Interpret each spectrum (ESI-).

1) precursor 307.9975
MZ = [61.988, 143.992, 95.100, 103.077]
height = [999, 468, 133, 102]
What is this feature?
Likely salt cluster ion: C6H9NO9Na3-. Estimated probability 0.96. tR 24.0 min. Collision energy 30.

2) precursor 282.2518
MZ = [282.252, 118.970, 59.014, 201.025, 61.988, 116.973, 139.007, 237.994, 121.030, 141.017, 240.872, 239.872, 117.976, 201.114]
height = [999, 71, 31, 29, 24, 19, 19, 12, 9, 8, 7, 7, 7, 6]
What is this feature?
Best ion formula, uncertain: C18H33O2-. What was isolated is the M+1 isotope of that ion. tR 24.0 min. Collision energy 30.

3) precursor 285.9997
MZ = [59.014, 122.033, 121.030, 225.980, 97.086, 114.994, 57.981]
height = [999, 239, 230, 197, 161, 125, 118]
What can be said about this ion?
Ranked ion formulas (unconfirmed): C6H10ClN3O6P-, score 0.09. tR 24.0 min. Collision energy 30.

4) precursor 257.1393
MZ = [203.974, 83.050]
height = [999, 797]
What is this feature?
Best ion formula, uncertain: C13H21O5-. This scan alone may not settle the call. The spectrum may be mixed. tR 24.0 min. Collision energy 30.

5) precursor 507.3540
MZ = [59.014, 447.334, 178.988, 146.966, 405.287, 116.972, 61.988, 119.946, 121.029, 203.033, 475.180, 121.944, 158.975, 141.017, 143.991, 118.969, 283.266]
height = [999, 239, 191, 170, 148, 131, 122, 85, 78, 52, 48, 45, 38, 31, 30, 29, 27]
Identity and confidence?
Precursor loses C2H4O2 to 447.334. Ranked ion formulas (unconfirmed): C27H47N4O5-, score 0.10. tR 24.0 min. Collision energy 30.

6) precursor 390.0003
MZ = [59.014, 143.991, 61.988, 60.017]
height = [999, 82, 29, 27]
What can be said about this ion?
Likely salt cluster ion: C8H12NO11Na4-. Estimated probability 0.97. The spectrum may be mixed. tR 24.0 min. Collision energy 30.

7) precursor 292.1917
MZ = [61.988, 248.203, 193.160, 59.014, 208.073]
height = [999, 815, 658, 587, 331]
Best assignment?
Precursor loses CO2 to 248.203. Best ion formula, uncertain: C17H26NO3-. This ion alone may not settle the call. Estimated probability 0.73. The spectrum may be mixed. tR 24.0 min. Collision energy 30.

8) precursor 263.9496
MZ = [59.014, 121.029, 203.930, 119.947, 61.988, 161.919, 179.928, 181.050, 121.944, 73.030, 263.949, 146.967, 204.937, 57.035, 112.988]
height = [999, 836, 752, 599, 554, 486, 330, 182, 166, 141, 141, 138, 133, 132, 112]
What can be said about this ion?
Precursor loses C2H4O2 to 203.930. tR 24.0 min. Collision energy 30.

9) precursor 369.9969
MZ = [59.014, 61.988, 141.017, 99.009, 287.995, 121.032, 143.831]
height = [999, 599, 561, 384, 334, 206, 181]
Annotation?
Likely magnesium adduct ion: MgC16H9NO6Cl-. Estimated probability 0.51. The spectrum may be mixed. tR 24.0 min. Collision energy 30.

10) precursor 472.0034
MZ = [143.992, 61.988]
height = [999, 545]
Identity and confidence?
Likely salt cluster ion: C10H15NO13Na5-. Estimated probability 0.69. tR 24.0 min. Collision energy 30.

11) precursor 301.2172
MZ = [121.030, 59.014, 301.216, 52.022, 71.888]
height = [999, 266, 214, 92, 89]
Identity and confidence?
Fragment formulas: 121.030 C7H5O2-, 59.014 C2H3O2-. C20H29O2-; most likely C20H30O2 as [M-H]-. No structure assigned. Estimated probability 0.73. The spectrum may be mixed. tR 24.0 min. Collision energy 30.

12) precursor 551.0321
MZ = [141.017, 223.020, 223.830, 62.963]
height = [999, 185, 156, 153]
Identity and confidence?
Likely salt cluster ion: C14H21O14Na6-. This scan alone may not settle the call. Estimated probability 0.92. tR 24.0 min. Collision energy 30.

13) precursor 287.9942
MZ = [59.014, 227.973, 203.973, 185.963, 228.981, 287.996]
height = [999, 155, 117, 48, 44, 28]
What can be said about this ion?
Precursor loses C2H4O2 to 227.973. Ranked ion formulas (unconfirmed): C8H8N3O5P2-, score 0.70; C6H11NO8PS-, score 0.22. Top candidate: [M-H]- of C8H9N3O5P2. tR 24.0 min. Collision energy 30.

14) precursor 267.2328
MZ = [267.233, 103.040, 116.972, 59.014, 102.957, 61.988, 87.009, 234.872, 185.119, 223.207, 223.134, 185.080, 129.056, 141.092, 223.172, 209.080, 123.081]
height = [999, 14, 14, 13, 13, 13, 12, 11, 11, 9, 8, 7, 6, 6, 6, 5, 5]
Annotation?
Best ion formula, uncertain: C17H31O2-. tR 24.0 min. Collision energy 30.

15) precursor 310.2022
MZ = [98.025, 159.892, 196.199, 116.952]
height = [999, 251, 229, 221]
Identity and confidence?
Best ion formula, uncertain: C17H28NO4-. Estimated probability 0.64. tR 24.0 min. Collision energy 30.

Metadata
Organism: Caenorhabditis elegans
Acquired on: Thermo Orbitrap ID-X Tribrid
Sample metadata: time: day 1 adult; method: negative mode lipidomics, C18; material: whole worms (day 1 adults); medium: NGM plates with OP50, 51 mM NaCl; genotype: osm-8(dr170) ptr-23(dr180) double mutant; chromatography: Reversed phase; Thermo Accucore Vanquish C18+ UHPLC (100 x 2.1mm, 1.5um)
Data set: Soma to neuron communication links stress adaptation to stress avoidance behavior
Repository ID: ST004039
